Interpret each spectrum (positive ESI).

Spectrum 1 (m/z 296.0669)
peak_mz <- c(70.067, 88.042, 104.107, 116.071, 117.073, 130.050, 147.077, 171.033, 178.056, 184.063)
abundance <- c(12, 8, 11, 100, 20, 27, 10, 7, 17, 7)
ion <- c(NA, NA, "C5H14NO+ choline", "C5H10NO2+", NA, "C5H8NO3+", NA, NA, NA, NA)
-> Likely Glycero-3-phosphocholine, C[N+](C)(C)CCOP(=O)([O-])OCC(O)CO (C8H20NO6P, [M+K]+). Retention 0.3 min.
Candidates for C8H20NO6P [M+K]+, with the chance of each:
Glycero-3-phosphocholine, C[N+](C)(C)CCOP(=O)([O-])OCC(O)CO (82%)
not listed (18%)

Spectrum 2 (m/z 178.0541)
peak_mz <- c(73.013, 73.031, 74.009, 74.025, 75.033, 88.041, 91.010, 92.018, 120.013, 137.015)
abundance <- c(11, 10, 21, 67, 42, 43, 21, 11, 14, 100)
ion <- c(NA, NA, NA, NA, NA, "C3H6NO2+ loss of C3H6OS", NA, "C2H6NOS+ loss of C4H6O2", "C3H6NO2S+ loss of C3H6O", NA)
-> Likely formula C6H11NO3S ([M+H]+, ion C6H12NO3S+). Class: Carboxylic acids and derivatives. A better scan would help confirm this. Retention 0.3 min.
Candidates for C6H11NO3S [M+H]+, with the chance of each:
S-(1-Propenyl)-cysteine sulfoxide, CC=C[S+]([O-])CC(N)C(=O)O (47%)
not listed (53%)

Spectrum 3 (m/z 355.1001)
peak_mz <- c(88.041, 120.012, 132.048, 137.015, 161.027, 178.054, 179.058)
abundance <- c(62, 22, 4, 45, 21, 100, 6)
ion <- c("C3H6NO2+", "C3H6NO2S+", "C5H10NOS+", NA, "C6H9O3S+", "C6H12NO3S+", NA)
-> Tentatively 2-amino-3-prop-2-enylsulfinylpropanoic acid, C=CC[S+]([O-])CC(N)C(=O)O (C6H11NO3S, [2M+H]+). Class: Carboxylic acids and derivatives. This ion alone may not settle the call. Retention 0.3 min.

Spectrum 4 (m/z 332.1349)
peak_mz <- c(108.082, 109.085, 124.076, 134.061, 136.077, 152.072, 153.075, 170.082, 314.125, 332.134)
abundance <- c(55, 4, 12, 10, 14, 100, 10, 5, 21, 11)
ion <- c("C7H10N+", NA, "C7H10NO+", "C8H8NO+", "C8H10NO+", "C8H10NO2+", NA, "C8H12NO3+", "C14H20NO7+ loss of H2O", "C14H22NO8+ precursor")
-> Tentatively Pyridoxine + O-Hex, Cc1ncc(COC2OC(CO)C(O)C(O)C2O)c(CO)c1O or a related isomer (C14H21NO8, [M+H]+). Class: Pyridines and derivatives. Retention 0.3 min.
Candidates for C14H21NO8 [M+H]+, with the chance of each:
Pyridoxine + O-Hex, Cc1ncc(COC2OC(CO)C(O)C(O)C2O)c(CO)c1O (24%)
Cc1ncc(COCC2OC(O)C(O)C(O)C2O)c(CO)c1O (6%)
Cc1ncc(COC2(CO)OC(CO)C(O)C2O)c(CO)c1O (4%)
not listed (66%)

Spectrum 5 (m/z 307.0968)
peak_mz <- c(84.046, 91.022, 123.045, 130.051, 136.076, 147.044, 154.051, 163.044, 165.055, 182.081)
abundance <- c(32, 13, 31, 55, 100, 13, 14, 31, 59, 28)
ion <- c(NA, "C3H7OS+", "C7H7O2+", "C5H8NO3+", "C8H10NO+", "C9H7O2+", "C7H8NO3+", "C6H11O3S+", "C9H9O3+", NA)
-> Likely formula C11H18N2O6S ([M+H]+, ion C11H19N2O6S+). Class: Carboxylic acids and derivatives. Retention 0.3 min.
Candidates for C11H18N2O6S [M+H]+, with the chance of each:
C=CC[S+]([O-])CC(NC(=O)CCC(N)C(=O)O)C(=O)O (9%)
Glutamyl-S-(C3H5)-Cysteine sulfoxide, CC=C[S+]([O-])CC(NC(=O)CCC(N)C(=O)O)C(=O)O (7%)
not listed (84%)

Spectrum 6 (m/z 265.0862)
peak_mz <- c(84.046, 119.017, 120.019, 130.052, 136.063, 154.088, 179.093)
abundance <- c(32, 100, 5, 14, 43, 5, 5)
ion <- c("C4H6NO+", "C4H7O2S+", NA, "C5H8NO3+", NA, "C8H12NO2+", "C7H15O5+ loss of C2H2N2S")
-> Tentatively Glutamyl-S-methylcysteine, CSCC(NC(=O)CCC(N)C(=O)O)C(=O)O (C9H16N2O5S, [M+H]+). Class: Carboxylic acids and derivatives. Retention 0.4 min.
Candidates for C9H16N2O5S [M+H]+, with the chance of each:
Glutamyl-S-methylcysteine, CSCC(NC(=O)CCC(N)C(=O)O)C(=O)O (70%)
not listed (30%)

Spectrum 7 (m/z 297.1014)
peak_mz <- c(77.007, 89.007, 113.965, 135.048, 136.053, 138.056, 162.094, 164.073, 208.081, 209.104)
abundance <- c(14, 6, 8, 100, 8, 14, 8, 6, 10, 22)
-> Neutral losses: C6H10O5 to 135.048. Formula candidates: C12H17N4O3S+ 0.09. Retention 0.4 min.

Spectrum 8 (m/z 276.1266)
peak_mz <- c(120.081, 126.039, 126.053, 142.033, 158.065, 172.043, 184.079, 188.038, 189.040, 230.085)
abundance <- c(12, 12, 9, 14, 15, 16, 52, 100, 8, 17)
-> Neutral losses: C2H6O to 230.085. By mass alone: 120.081 C8H10N+. Formula candidates: C12H22NO4S+ 0.42. Retention 0.4 min.

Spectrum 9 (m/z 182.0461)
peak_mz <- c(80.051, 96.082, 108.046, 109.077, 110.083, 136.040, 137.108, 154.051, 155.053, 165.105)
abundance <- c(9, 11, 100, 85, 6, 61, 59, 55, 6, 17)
ion <- c("C5H6N+", NA, "C6H6NO+ loss of C2H2O3", NA, NA, "C7H6NO2+ loss of CH2O2", NA, "C7H8NO3+ loss of CO", NA, NA)
-> Likely formula C8H7NO4 ([M+H]+, ion C8H8NO4+). Retention 0.6 min.
Candidates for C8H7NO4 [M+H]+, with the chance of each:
4-methylpyridine-2,6-dicarboxylic acid, Cc1cc(C(=O)O)nc(C(=O)O)c1 (13%)
not listed (87%)

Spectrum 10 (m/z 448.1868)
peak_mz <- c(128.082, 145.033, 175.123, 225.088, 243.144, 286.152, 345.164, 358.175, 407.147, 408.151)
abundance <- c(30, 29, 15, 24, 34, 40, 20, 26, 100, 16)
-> By mass alone: 128.082 C5H10N3O+. Retention 0.6 min.

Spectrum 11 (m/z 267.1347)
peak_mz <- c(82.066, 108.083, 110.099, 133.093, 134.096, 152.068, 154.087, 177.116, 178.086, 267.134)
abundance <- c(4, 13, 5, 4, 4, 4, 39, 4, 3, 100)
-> Formula candidates: C13H19N2O4+ 0.70. The first would be C13H18N2O4 as [M+H]+. If C13H19N2O4+: fragments: 178.086 C10H12NO2+, 154.087 C8H12NO2+, 134.096 C9H12N+, 108.083 C7H10N+, 82.066 C5H8N+. Retention 0.7 min.

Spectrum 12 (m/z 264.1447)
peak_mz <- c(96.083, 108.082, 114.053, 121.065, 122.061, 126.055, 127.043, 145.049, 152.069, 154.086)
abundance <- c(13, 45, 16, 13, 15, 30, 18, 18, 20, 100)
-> Formula candidates: C11H22NO6+ 0.72. If C11H22NO6+: main product ions: 154.086 C8H12NO2+, 145.049 C6H9O4+, 126.055 C6H8NO2+, 122.061 C7H8NO+, 121.065 C8H9O+, 108.082 C7H10N+. Retention 0.7 min.

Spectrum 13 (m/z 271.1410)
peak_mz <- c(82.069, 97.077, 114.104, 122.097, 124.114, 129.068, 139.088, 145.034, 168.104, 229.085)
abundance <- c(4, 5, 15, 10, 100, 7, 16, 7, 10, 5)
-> By mass alone: 139.088 C7H11N2O+, 122.097 C8H12N+, 97.077 C5H9N2+. Formula candidates: C11H19N4O4+ 0.48. Retention 0.8 min.

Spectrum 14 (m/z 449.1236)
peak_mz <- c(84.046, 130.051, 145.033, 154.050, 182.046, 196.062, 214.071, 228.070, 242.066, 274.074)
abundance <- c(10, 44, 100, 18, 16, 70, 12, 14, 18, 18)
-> By mass alone: 130.051 C5H8NO3+, 84.046 C4H6NO+. Retention 0.9 min.

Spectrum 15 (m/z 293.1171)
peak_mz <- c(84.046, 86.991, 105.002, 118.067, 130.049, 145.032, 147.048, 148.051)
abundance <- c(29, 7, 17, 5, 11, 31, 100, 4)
ion <- c("C4H6NO+", "C3H3OS+", "C3H5O2S+", NA, "C5H8NO3+ from *C(=O)CCC(N)C(=O)O", "C6H9O2S+", "C6H11O2S+ from *C(CSCCC)C(=O)O", NA)
-> Likely CCCSCC(NC(=O)CCC(N)C(=O)O)C(=O)O (C11H20N2O5S, [M+H]+). Class: Carboxylic acids and derivatives. Retention 1.2 min.
Candidates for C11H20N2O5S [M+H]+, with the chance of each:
CCCSCC(NC(=O)CCC(N)C(=O)O)C(=O)O (73%)
not listed (27%)

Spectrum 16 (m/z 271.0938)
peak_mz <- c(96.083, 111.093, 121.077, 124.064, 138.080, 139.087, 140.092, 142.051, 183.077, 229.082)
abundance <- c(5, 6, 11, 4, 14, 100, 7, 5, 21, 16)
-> Formula candidates: C11H15N2O6+ 0.81. The first would be C11H14N2O6 as [M+H]+. If C11H15N2O6+: fragments: 229.082 C9H13N2O5+, 183.077 C8H11N2O3+, 142.051 C6H8NO3+, 139.087 C7H11N2O+, 121.077 C7H9N2+, 111.093 C6H11N2+. Retention 1.5 min.

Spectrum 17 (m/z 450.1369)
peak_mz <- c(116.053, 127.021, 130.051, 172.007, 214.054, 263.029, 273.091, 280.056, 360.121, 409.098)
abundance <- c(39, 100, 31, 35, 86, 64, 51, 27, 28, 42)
ion <- c("C5H10NS+", "C6H7OS+", "C5H8NO3+", "C6H6NO3S+", "C9H12NO3S+", "C6H15O7S2+", "C11H17N2O4S+", NA, "C15H24N2O4S2+•", "C14H23N3O7S2+•")
-> Likely formula C17H27N3O7S2 ([M+H]+, ion C17H28N3O7S2+). Class: Carboxylic acids and derivatives. Retention 1.8 min.
Candidates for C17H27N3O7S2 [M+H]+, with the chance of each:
C=CCSCC(NC(=O)CCC(N)C(=O)O)C(=O)NC(C[S+]([O-])CC=C)C(=O)O (in silico) (13%)
not listed (87%)

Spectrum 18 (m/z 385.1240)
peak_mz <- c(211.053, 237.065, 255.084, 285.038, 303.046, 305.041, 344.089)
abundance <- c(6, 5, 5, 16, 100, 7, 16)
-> Formula candidates: C16H21N2O9+ 0.17. Retention 2.0 min.

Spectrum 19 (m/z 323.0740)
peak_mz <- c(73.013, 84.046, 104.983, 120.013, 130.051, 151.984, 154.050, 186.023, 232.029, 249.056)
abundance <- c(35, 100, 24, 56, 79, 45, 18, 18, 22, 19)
ion <- c(NA, "C4H6NO+", NA, "C3H6NO2S+", "C5H8NO3+", "C3H6NO2S2+", "C7H8NO3+", "C7H8NO3S+", "C8H10NO5S+ loss of C3H9NS", "C8H13N2O5S+ loss of C3H6S")
-> Tentatively gamma-glutamyl-S-allylmercaptocysteine, C=CCSSCC(NC(=O)CCC(N)C(=O)O)C(=O)O (C11H18N2O5S2, [M+H]+). Class: Carboxylic acids and derivatives. Retention 2.5 min.
Candidates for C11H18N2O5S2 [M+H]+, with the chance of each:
gamma-glutamyl-S-allylmercaptocysteine, C=CCSSCC(NC(=O)CCC(N)C(=O)O)C(=O)O (68%)
not listed (32%)

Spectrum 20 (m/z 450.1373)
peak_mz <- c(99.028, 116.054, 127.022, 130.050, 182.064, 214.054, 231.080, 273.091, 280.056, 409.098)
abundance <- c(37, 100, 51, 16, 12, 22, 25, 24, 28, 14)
ion <- c("C5H7S+", "C5H10NS+", "C6H7OS+", "C5H8NO3+", "C9H12NOS+", "C9H12NO3S+", "C9H15N2O3S+", "C11H17N2O4S+", NA, "C14H23N3O7S2+•")
-> Tentatively CC=CSCC(NC(=O)CCC(N)C(=O)O)C(=O)NC(CS(=O)C=CC)C(=O)O or a related isomer (C17H27N3O7S2, [M+H]+). Class: Carboxylic acids and derivatives. Retention 2.7 min.

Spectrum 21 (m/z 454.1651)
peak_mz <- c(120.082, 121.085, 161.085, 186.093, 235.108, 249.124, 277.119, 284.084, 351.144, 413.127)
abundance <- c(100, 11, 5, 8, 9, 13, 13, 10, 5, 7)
ion <- c("C8H10N+", NA, NA, "C12H12NO+", "C12H15N2O3+", "C13H17N2O3+", "C14H17N2O4+", "C12H16N2O4S+•", "C18H23O7+", NA)
-> Likely formula C20H27N3O7S ([M+H]+, ion C20H28N3O7S+). Class: Carboxylic acids and derivatives. Retention 2.9 min.
Candidates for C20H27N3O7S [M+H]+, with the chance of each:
C=CC[S+]([O-])CC(NC(=O)C(Cc1ccccc1)NC(=O)CCC(N)C(=O)O)C(=O)O (in silico) (16%)
not listed (84%)

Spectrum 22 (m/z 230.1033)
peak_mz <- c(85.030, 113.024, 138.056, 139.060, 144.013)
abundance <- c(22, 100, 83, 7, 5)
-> Formula candidates: C10H16NO5+ 0.58. The first would be C10H15NO5 as [M+H]+. If C10H16NO5+: fragments: 138.056 C7H8NO2+, 113.024 C5H5O3+. Retention 3.0 min.

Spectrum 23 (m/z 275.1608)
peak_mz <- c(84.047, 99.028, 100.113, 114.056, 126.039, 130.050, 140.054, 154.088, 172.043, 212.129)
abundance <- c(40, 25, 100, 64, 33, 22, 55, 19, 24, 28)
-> Likely formula C12H22N2O5 ([M+H]+, ion C12H23N2O5+). Retention 3.1 min.

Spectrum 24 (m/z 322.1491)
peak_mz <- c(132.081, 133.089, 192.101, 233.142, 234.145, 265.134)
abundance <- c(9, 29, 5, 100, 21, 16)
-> By mass alone: 132.081 C9H10N+. Formula candidates: C17H24NO3S+ 0.19. Retention 3.3 min.

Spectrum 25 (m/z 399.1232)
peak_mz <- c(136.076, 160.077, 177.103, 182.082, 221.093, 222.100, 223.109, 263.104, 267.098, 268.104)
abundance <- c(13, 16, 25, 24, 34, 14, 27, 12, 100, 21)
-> Formula candidates: C17H23N2O7S+ 0.15. Retention 3.4 min.

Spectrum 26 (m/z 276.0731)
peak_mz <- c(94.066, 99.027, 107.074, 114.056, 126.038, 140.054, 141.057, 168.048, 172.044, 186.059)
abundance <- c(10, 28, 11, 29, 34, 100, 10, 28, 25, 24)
ion <- c("C6H8N+", "C5H7S+", "C7H9N+•", "C5H8NO2+", "C6H8NS+", "C7H10NS+", NA, "C8H10NOS+", "C7H10NO2S+", "C8H12NO2S+ loss of C3H6OS")
-> Likely formula C11H17NO3S2 ([M+H]+, ion C11H18NO3S2+). Class: Carboxylic acids and derivatives. Retention 3.4 min.

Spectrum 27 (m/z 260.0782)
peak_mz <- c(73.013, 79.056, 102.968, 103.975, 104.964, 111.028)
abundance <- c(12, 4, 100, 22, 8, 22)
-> Formula candidates: C11H18NO2S2+ 0.30. Retention 3.5 min.

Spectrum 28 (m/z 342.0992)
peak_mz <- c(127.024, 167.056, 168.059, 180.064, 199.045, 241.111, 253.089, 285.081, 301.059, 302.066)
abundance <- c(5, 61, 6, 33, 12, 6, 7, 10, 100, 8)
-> Tentative composition C18H16NO6+. This ion alone may not settle the call. Retention 3.6 min.

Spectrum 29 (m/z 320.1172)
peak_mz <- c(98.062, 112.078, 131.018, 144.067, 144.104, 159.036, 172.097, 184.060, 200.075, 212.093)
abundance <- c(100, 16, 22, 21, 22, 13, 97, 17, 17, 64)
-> By mass alone: 144.067 C6H10NO3+, 98.062 C5H8NO+. Retention 3.6 min.

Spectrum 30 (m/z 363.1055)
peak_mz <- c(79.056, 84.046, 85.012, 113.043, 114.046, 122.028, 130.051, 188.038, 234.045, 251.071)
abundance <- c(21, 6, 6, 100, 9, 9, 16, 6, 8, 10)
ion <- c(NA, "C4H6NO+", "C4H5S+", "C6H9S+", NA, "C3H8NO2S+", "C5H8NO3+", "C7H10NO3S+", "C8H12NO5S+", "C8H15N2O5S+")
-> Likely formula C14H22N2O5S2 ([M+H]+, ion C14H23N2O5S2+). Class: Carboxylic acids and derivatives. Retention 3.6 min.
Candidates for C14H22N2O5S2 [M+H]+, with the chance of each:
O=C(CCC(NCC=CC=CCS)C(=O)O)NC(CS)C(=O)O (in silico) (20%)
not listed (80%)

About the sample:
Source given for the study: food metagenome
Mass spectrometer: maXis
Extract: ethanol-water (19:1)
Material: Garlic_raw
Method: C18 reverse phase UHPLC, ESI positive, Bruker maXis impact HD
Setting: solid material, frozen
Food category: food_source_plant
Data set: GFOP - Food - Beverage - Data set 1
